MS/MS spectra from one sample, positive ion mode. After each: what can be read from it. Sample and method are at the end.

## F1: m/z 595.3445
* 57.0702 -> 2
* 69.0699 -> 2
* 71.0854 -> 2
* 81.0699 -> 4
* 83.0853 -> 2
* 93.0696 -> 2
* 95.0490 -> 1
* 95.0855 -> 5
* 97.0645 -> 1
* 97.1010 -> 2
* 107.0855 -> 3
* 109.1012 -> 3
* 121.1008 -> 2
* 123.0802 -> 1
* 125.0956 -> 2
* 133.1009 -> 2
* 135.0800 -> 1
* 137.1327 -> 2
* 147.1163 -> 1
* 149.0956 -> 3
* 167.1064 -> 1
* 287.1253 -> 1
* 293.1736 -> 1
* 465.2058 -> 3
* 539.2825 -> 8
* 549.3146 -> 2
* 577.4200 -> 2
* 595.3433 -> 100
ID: Losses from the precursor: C4H8 to 539.2825. Small ions: 149.0956 C10H13O+, 147.1163 C11H15+, 137.1327 C10H17+, 135.0800 C9H11O+, 133.1009 C10H13+, 109.1012 C8H13+, 107.0855 C8H11+, 97.1010 C7H13+, 97.0645 C6H9O+, 95.0855 C7H11+, 95.0490 C6H7O+, 93.0696 C7H9+, 83.0853 C6H11+, 81.0699 C6H9+, 71.0854 C5H11+, 69.0699 C5H9+, 57.0702 C4H9+. Candidate ion formulas, none certain: C30H52NaO10+ (85% of fragment height). Retention 8.8 min.

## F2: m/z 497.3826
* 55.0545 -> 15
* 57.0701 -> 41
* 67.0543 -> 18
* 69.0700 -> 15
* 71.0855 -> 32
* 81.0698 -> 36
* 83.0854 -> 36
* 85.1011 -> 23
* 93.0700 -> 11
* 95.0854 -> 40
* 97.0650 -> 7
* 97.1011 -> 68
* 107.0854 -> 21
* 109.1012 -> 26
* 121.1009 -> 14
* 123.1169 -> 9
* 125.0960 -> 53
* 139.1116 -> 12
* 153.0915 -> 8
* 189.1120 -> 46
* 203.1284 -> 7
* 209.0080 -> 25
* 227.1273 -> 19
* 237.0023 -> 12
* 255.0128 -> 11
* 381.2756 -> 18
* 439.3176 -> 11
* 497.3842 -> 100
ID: Candidate ion formulas, none certain: C29H53O6+ (93% of fragment height). If right, neutral C29H52O6, [M+H]+. If C29H53O6+: peaks explained: 227.1273 C12H19O4+, 203.1284 C10H19O4+, 189.1120 C9H17O4+, 153.0915 C9H13O2+, 139.1116 C9H15O+, 123.1169 C9H15+, 109.1012 C8H13+, 107.0854 C8H11+, 97.1011 C7H13+, 97.0650 C6H9O+, 95.0854 C7H11+, 93.0700 C7H9+, 85.1011 C6H13+, 83.0854 C6H11+, 81.0698 C6H9+, 71.0855 C5H11+, 69.0700 C5H9+, 67.0543 C5H7+, 57.0701 C4H9+, 55.0545 C4H7+. Retention 8.8 min.

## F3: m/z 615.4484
* 55.0545 -> 14 [C4H7+]
* 57.0701 -> 18 [C4H9+]
* 67.0543 -> 13 [C5H7+]
* 69.0699 -> 24 [C5H9+]
* 71.0855 -> 19 [C5H11+]
* 81.0699 -> 23 [C6H9+]
* 83.0855 -> 32 [C6H11+]
* 95.0856 -> 28 [C7H11+]
* 97.1011 -> 24 [C7H13+]
* 107.0856 -> 13 [C8H11+]
* 109.1012 -> 16 [C8H13+]
* 111.0803 -> 14 [C7H11O+]
* 125.0960 -> 32
* 143.0702 -> 33 [C7H11O3+]
* 175.0960 -> 15 [C8H15O4+]
* 189.1118 -> 19 [C9H17O4+]
* 199.0966 -> 14 [C10H15O4+]
* 213.1119 -> 14 [C11H17O4+]
* 227.1277 -> 24 [C12H19O4+]
* 245.1377 -> 26 [C12H21O5+]
* 313.2737 -> 35 [C19H37O3+]
* 317.1719 -> 100
* 341.1954 -> 27 [C18H29O6+]
* 359.2062 -> 25 [C18H31O7+]
* 426.3449 -> 14
* 469.3537 -> 13
* 483.3670 -> 18 [C28H51O6+]
* 597.4368 -> 24 [C34H61O8+ loss of H2O]
ID: Ion formula probably C34H63O9+. Another ion of the same compound would help confirm this. (p = 0.66). Retention 8.9 min.

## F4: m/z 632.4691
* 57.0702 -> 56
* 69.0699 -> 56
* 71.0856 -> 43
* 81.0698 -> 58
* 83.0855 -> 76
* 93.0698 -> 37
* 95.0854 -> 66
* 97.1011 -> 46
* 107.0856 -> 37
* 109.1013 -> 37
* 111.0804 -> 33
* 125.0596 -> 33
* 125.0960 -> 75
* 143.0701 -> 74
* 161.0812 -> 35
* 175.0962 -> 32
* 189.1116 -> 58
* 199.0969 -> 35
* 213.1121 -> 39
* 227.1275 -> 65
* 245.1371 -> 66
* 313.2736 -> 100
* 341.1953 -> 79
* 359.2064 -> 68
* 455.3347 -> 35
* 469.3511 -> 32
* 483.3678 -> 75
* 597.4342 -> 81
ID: Small ions: 143.0701 C7H11O3+, 125.0596 C7H9O2+, 111.0804 C7H11O+, 109.1013 C8H13+, 107.0856 C8H11+, 97.1011 C7H13+, 95.0854 C7H11+, 93.0698 C7H9+, 83.0855 C6H11+, 81.0698 C6H9+, 71.0856 C5H11+, 69.0699 C5H9+, 57.0702 C4H9+. Retention 8.9 min.

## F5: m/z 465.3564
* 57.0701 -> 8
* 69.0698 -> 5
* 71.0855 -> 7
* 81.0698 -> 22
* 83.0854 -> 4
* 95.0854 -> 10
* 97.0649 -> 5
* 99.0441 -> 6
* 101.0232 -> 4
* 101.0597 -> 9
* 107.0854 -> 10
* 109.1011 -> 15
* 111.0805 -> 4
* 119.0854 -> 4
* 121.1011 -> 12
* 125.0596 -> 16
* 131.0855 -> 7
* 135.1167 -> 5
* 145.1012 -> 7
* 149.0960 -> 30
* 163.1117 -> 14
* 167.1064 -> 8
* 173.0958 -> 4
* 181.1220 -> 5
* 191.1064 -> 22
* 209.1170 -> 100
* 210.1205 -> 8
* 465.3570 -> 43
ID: Candidate ion formulas, none certain: C28H49O5+ (96% of fragment height). If right, neutral C28H48O5, [M+H]+. If C28H49O5+: fragment formulas: 209.1170 C12H17O3+, 191.1064 C12H15O2+, 181.1220 C11H17O2+, 173.0958 C12H13O+, 167.1064 C10H15O2+, 163.1117 C11H15O+, 149.0960 C10H13O+, 145.1012 C11H13+, 135.1167 C10H15+, 131.0855 C10H11+, 125.0596 C7H9O2+, 119.0854 C9H11+, 111.0805 C7H11O+, 109.1011 C8H13+, 107.0854 C8H11+, 101.0597 C5H9O2+, 101.0232 C4H5O3+, 99.0441 C5H7O2+, 97.0649 C6H9O+, 95.0854 C7H11+, 83.0854 C6H11+, 81.0698 C6H9+, 71.0855 C5H11+, 69.0698 C5H9+, 57.0701 C4H9+. Retention 8.9 min.

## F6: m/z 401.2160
* 55.0545 -> 24 [C4H7+]
* 57.0702 -> 6 [C4H9+]
* 67.0543 -> 9 [C5H7+]
* 69.0699 -> 17 [C5H9+]
* 81.0698 -> 7 [C6H9+]
* 83.0854 -> 92 [C6H11+]
* 93.0697 -> 6 [C7H9+]
* 95.0854 -> 7 [C7H11+]
* 97.1011 -> 54 [C7H13+]
* 107.0854 -> 15 [C8H11+]
* 109.1010 -> 6 [C8H13+]
* 111.0804 -> 45 [C7H11O+]
* 125.0960 -> 70
* 129.0908 -> 11 [C7H13O2+]
* 139.0752 -> 8 [C8H11O2+]
* 153.0907 -> 6 [C9H13O2+]
* 157.0856 -> 18 [C8H13O3+]
* 171.1012 -> 8 [C9H15O3+]
* 175.0963 -> 67 [C8H15O4+]
* 189.1120 -> 58 [C9H17O4+]
* 213.1118 -> 23 [C11H17O4+]
* 227.1272 -> 24 [C12H19O4+]
* 291.2680 -> 13
* 311.2937 -> 23
* 372.2062 -> 14
* 373.2087 -> 7
* 383.2061 -> 11 [C20H31O7+ loss of H2O]
* 401.2162 -> 100 [precursor]
ID: Ion formula probably C20H33O8+. (p = 0.70). Retention 8.9 min.

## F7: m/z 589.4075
* 57.0701 -> 2 [C4H9+]
* 67.0542 -> 2 [C5H7+]
* 69.0699 -> 2 [C5H9+]
* 71.0853 -> 3 [C5H11+]
* 81.0700 -> 3 [C6H9+]
* 83.0852 -> 2 [C6H11+]
* 85.1011 -> 1 [C6H13+]
* 93.0695 -> 2 [C7H9+]
* 95.0489 -> 2 [C6H7O+]
* 95.0855 -> 3 [C7H11+]
* 97.1012 -> 1 [C7H13+]
* 107.0853 -> 1 [C8H11+]
* 109.1010 -> 2 [C8H13+]
* 125.0958 -> 1
* 133.1013 -> 1 [C10H13+]
* 149.0957 -> 1 [C10H13O+]
* 151.1116 -> 1 [C10H15O+]
* 167.0334 -> 1 [C8H7O4+]
* 211.0239 -> 2 [C9H7O6+]
* 257.0289 -> 11
* 261.1459 -> 2 [C14H22NaO3+]
* 277.2152 -> 2 [C18H29O2+]
* 311.2937 -> 2 [C20H39O2+]
* 313.0911 -> 2
* 317.1712 -> 2 [C17H26NaO4+]
* 333.1663 -> 6 [C17H26NaO5+]
* 449.3233 -> 4 [C25H46NaO5+]
* 589.4064 -> 100 [precursor]
ID: Ion formula probably C33H58NaO7+. A better scan would help confirm this. (p = 0.71). Retention 8.9 min.

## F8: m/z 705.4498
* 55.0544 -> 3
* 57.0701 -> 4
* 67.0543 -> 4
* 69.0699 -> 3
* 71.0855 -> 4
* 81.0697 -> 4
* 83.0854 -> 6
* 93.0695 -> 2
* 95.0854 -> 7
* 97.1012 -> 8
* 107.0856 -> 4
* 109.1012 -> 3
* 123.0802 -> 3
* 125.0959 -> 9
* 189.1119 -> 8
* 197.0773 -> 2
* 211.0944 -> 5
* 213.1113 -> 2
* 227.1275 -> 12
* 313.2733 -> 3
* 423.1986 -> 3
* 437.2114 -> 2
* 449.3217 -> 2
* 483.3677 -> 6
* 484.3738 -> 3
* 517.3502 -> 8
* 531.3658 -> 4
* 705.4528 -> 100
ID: Small ions: 109.1012 C8H13+, 107.0856 C8H11+, 97.1012 C7H13+, 95.0854 C7H11+, 93.0695 C7H9+, 83.0854 C6H11+, 81.0697 C6H9+, 71.0855 C5H11+, 69.0699 C5H9+, 67.0543 C5H7+, 57.0701 C4H9+, 55.0544 C4H7+. Retention 9.0 min.

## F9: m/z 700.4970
* 55.0546 -> 14 [C4H7+]
* 57.0702 -> 14 [C4H9+]
* 59.0494 -> 17 [C3H7O+]
* 67.0543 -> 15 [C5H7+]
* 81.0698 -> 24 [C6H9+]
* 83.0855 -> 34 [C6H11+]
* 89.0596 -> 20
* 95.0855 -> 26 [C7H11+]
* 97.1011 -> 39 [C7H13+]
* 99.0439 -> 14 [C5H7O2+]
* 107.0854 -> 19 [C8H11+]
* 109.1011 -> 17 [C8H13+]
* 111.0805 -> 16 [C7H11O+]
* 125.0960 -> 54
* 175.0966 -> 17 [C8H15O4+]
* 189.1120 -> 51 [C9H17O4+]
* 213.1119 -> 32 [C11H17O4+]
* 227.1274 -> 100 [C12H19O4+]
* 311.2940 -> 73 [C20H39O2+]
* 312.2975 -> 82
* 313.3035 -> 15
* 383.2061 -> 17 [C20H31O7+]
* 397.2214 -> 19 [C21H33O7+]
* 401.2205 -> 29
* 415.2335 -> 18 [C21H35O8+]
* 495.3687 -> 35 [C29H51O6+]
* 509.3811 -> 13
* 665.4611 -> 31 [C38H65O9+ loss of H2O + NH3]
ID: Ion formula probably C38H70NO10+. Retention 9.0 min.

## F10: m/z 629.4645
* 55.0545 -> 30 [C4H7+]
* 57.0702 -> 29 [C4H9+]
* 67.0543 -> 19 [C5H7+]
* 69.0699 -> 19 [C5H9+]
* 71.0855 -> 27 [C5H11+]
* 81.0698 -> 29 [C6H9+]
* 83.0854 -> 100 [C6H11+]
* 85.1011 -> 19 [C6H13+]
* 95.0855 -> 32 [C7H11+]
* 97.1012 -> 58 [C7H13+]
* 107.0854 -> 21 [C8H11+]
* 109.1011 -> 22 [C8H13+]
* 111.0804 -> 57 [C7H11O+]
* 125.0960 -> 75
* 129.0909 -> 37 [C7H13O2+]
* 157.0858 -> 18 [C8H13O3+]
* 175.0964 -> 76 [C8H15O4+]
* 189.1119 -> 72 [C9H17O4+]
* 213.1119 -> 50 [C11H17O4+]
* 227.1274 -> 51 [C12H19O4+]
* 245.1375 -> 34 [C12H21O5+]
* 313.2734 -> 58 [C19H37O3+]
* 355.2109 -> 78 [C19H31O6+]
* 373.2216 -> 66 [C19H33O7+]
* 455.3736 -> 20 [C27H51O5+]
* 469.3521 -> 23 [C27H49O6+]
* 483.3677 -> 35 [C28H51O6+]
* 611.4507 -> 53 [C35H63O8+ loss of H2O]
ID: Ion formula probably C35H65O9+. Retention 9.0 min.

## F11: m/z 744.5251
* 57.0701 -> 13 [C4H9+]
* 67.0543 -> 10 [C5H7+]
* 71.0856 -> 11 [C5H11+]
* 81.0699 -> 14 [C6H9+]
* 83.0854 -> 12 [C6H11+]
* 93.0697 -> 8 [C7H9+]
* 95.0854 -> 15 [C7H11+]
* 97.1011 -> 17 [C7H13+]
* 107.0852 -> 9 [C8H11+]
* 109.1012 -> 13 [C8H13+]
* 111.0440 -> 11 [C6H7O2+]
* 121.1011 -> 12
* 125.0960 -> 28
* 153.1269 -> 10 [C10H17O+]
* 163.1117 -> 23 [C11H15O+]
* 181.1221 -> 23 [C11H17O2+]
* 189.1120 -> 24 [C9H17O4+]
* 191.1065 -> 21 [C12H15O2+]
* 227.1275 -> 100 [C12H19O4+]
* 245.1376 -> 19 [C12H21O5+]
* 283.1538 -> 19 [C15H23O5+]
* 313.2734 -> 9 [C19H37O3+]
* 435.2372 -> 11
* 453.2479 -> 39
* 471.2592 -> 26 [C24H39O9+]
* 483.3676 -> 32 [C28H51O6+]
* 521.3828 -> 13 [C31H53O6+]
* 539.3943 -> 21 [C31H55O7+]
ID: Ion formula probably C40H74NO11+. Retention 9.0 min.

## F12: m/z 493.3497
* 57.0701 -> 4 [C4H9+]
* 67.0542 -> 3 [C5H7+]
* 71.0855 -> 3 [C5H11+]
* 81.0698 -> 12 [C6H9+]
* 83.0853 -> 3 [C6H11+]
* 85.1009 -> 2 [C6H13+]
* 93.0696 -> 2 [C7H9+]
* 95.0491 -> 2 [C6H7O+]
* 95.0853 -> 5 [C7H11+]
* 97.0646 -> 2 [C6H9O+]
* 97.1011 -> 2 [C7H13+]
* 99.0439 -> 2 [C5H7O2+]
* 101.0596 -> 3 [C5H9O2+]
* 107.0855 -> 3 [C8H11+]
* 109.0645 -> 3 [C7H9O+]
* 109.1013 -> 4 [C8H13+]
* 111.0416 -> 3 [C4H8NaO2+]
* 111.0804 -> 2 [C7H11O+]
* 121.1007 -> 3
* 145.1009 -> 3 [C11H13+]
* 149.0956 -> 5 [C10H13O+]
* 153.0907 -> 2 [C9H13O2+]
* 191.1068 -> 6 [C12H15O2+]
* 193.1218 -> 2 [C12H17O2+]
* 209.1169 -> 5 [C12H17O3+]
* 311.2938 -> 5 [C20H39O2+]
* 405.2971 -> 5 [C23H42NaO4+ loss of C4H8O2]
* 493.3486 -> 100 [precursor]
ID: Ion formula probably C27H50NaO6+. A better scan would help confirm this. (p = 0.77). Retention 9.0 min.

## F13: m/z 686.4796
* 57.0701 -> 12 [C4H9+]
* 59.0494 -> 13 [C3H7O+]
* 67.0543 -> 9 [C5H7+]
* 71.0855 -> 10 [C5H11+]
* 79.0542 -> 10 [C6H7+]
* 81.0699 -> 26 [C6H9+]
* 83.0855 -> 13 [C6H11+]
* 95.0854 -> 29 [C7H11+]
* 97.1011 -> 20 [C7H13+]
* 109.1011 -> 9 [C8H13+]
* 123.0803 -> 79
* 125.0959 -> 27
* 141.0909 -> 23 [C8H13O2+]
* 151.0753 -> 10 [C9H11O2+]
* 153.0909 -> 15 [C9H13O2+]
* 169.0855 -> 10 [C9H13O3+]
* 187.0964 -> 28 [C9H15O4+]
* 189.1120 -> 36 [C9H17O4+]
* 227.1275 -> 100 [C12H19O4+]
* 243.1224 -> 12 [C12H19O5+]
* 313.2735 -> 8 [C19H37O3+]
* 395.2055 -> 14
* 413.2164 -> 73 [C21H33O8+]
* 414.2198 -> 8
* 481.3518 -> 40 [C28H49O6+]
* 483.3670 -> 12 [C28H51O6+]
* 651.4456 -> 29 [C37H63O9+ loss of H2O + NH3]
* 652.4503 -> 8
ID: Ion formula probably C37H68NO10+. Retention 9.0 min.

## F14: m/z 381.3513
* 57.0701 -> 17 [C4H9+]
* 67.0542 -> 8 [C5H7+]
* 69.0699 -> 15 [C5H9+]
* 71.0855 -> 14 [C5H11+]
* 81.0698 -> 46 [C6H9+]
* 83.0854 -> 15 [C6H11+]
* 85.1011 -> 10 [C6H13+]
* 93.0697 -> 11 [C7H9+]
* 95.0854 -> 29 [C7H11+]
* 97.1012 -> 15 [C7H13+]
* 105.0700 -> 10 [C8H9+]
* 107.0855 -> 12 [C8H11+]
* 109.1010 -> 19 [C8H13+]
* 111.1171 -> 8 [C8H15+]
* 119.0856 -> 9 [C9H11+]
* 123.1167 -> 13 [C9H15+]
* 131.0858 -> 10 [C10H11+]
* 133.1012 -> 24 [C10H13+]
* 135.1169 -> 9 [C10H15+]
* 145.1010 -> 35 [C11H13+]
* 147.1165 -> 22 [C11H15+]
* 159.1167 -> 37 [C12H15+]
* 161.1321 -> 10 [C12H17+]
* 173.1323 -> 14 [C13H17+]
* 199.1482 -> 9 [C15H19+]
* 213.1640 -> 10 [C16H21+]
* 340.3565 -> 55
* 381.3514 -> 100 [precursor]
ID: C28H45+; most likely C28H48O2 as [M+H-2H2O]+. No structure assigned. Likely class: Steroids and steroid derivatives. (p = 0.82). Retention 9.0 min.
Possible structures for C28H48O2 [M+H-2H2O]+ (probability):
  CC(C)C(C)CCC(C)C1CCC2C3C(O)C=C4CC(O)CCC4(C)C3CCC12C 0.10
  other 0.90

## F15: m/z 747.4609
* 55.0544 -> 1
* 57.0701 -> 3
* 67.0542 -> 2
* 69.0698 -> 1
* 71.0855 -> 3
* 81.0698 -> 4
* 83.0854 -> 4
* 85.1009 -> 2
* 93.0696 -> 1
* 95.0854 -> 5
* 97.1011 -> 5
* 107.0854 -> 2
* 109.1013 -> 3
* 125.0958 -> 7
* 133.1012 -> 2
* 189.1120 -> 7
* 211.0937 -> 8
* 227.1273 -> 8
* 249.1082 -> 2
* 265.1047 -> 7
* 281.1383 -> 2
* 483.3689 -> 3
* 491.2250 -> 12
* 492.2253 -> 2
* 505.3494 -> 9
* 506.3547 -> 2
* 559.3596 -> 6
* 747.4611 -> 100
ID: Small ions: 133.1012 C10H13+, 109.1013 C8H13+, 107.0854 C8H11+, 97.1011 C7H13+, 95.0854 C7H11+, 93.0696 C7H9+, 85.1009 C6H13+, 83.0854 C6H11+, 81.0698 C6H9+, 71.0855 C5H11+, 69.0698 C5H9+, 67.0542 C5H7+, 57.0701 C4H9+, 55.0544 C4H7+. Retention 9.0 min.

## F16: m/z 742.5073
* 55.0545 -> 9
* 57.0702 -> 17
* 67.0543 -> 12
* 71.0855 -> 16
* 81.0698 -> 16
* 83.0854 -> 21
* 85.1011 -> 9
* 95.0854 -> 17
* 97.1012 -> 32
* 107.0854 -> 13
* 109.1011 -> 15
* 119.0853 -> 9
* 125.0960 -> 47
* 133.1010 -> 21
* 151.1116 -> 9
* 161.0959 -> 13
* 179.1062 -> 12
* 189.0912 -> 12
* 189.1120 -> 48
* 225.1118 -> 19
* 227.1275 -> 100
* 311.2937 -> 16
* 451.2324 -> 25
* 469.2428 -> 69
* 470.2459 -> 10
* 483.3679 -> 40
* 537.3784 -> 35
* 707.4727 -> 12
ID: Small ions: 151.1116 C10H15O+, 133.1010 C10H13+, 119.0853 C9H11+, 109.1011 C8H13+, 107.0854 C8H11+, 97.1012 C7H13+, 95.0854 C7H11+, 85.1011 C6H13+, 83.0854 C6H11+, 81.0698 C6H9+, 71.0855 C5H11+, 67.0543 C5H7+, 57.0702 C4H9+, 55.0545 C4H7+. Candidate ion formulas, none certain: C40H72NO11+ (95% of fragment height). Retention 9.1 min.

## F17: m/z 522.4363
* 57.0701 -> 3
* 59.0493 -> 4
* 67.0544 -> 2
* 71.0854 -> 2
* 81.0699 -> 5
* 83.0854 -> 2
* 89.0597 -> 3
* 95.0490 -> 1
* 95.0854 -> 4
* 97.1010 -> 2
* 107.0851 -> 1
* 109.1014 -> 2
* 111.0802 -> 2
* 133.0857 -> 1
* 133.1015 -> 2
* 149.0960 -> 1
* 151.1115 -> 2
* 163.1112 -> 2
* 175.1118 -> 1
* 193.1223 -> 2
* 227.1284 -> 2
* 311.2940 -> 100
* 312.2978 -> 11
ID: Ion formula C28H60NO7+; adduct and structure open. Some main peaks are unassigned, so the spectrum may be mixed. Retention 9.1 min.

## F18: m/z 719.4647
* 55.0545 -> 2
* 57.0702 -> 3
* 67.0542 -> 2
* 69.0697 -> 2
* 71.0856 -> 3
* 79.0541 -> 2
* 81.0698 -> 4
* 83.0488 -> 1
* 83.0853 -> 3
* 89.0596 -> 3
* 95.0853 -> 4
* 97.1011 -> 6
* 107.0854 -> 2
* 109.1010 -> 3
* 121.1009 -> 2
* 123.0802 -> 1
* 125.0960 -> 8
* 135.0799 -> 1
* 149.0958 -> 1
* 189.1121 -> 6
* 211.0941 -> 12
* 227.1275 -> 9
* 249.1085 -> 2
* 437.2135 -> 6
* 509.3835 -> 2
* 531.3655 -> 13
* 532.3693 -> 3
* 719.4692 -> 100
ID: Small ions: 149.0958 C10H13O+, 135.0799 C9H11O+, 109.1010 C8H13+, 107.0854 C8H11+, 97.1011 C7H13+, 95.0853 C7H11+, 89.0596 C4H9O2+, 83.0853 C6H11+, 83.0488 C5H7O+, 81.0698 C6H9+, 79.0541 C6H7+, 71.0856 C5H11+, 69.0697 C5H9+, 67.0542 C5H7+, 57.0702 C4H9+, 55.0545 C4H7+. Retention 9.1 min.

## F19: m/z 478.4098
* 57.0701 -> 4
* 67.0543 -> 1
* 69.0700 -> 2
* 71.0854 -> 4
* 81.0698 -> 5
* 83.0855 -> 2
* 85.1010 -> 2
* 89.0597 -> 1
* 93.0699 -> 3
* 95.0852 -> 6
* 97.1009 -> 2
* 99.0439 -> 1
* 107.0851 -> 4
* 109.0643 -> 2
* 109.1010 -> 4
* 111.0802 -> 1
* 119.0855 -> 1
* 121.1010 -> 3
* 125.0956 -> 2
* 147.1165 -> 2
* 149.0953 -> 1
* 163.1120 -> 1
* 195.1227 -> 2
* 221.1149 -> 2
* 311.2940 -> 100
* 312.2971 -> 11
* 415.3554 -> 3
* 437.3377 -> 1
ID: C26H56NO6+; most likely C26H52O6 as [M+NH4]+. No structure assigned. Some main peaks are unassigned, so the spectrum may be mixed. Retention 9.1 min.

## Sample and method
Source given for the study: built environment
MS platform: Q Exactive
Study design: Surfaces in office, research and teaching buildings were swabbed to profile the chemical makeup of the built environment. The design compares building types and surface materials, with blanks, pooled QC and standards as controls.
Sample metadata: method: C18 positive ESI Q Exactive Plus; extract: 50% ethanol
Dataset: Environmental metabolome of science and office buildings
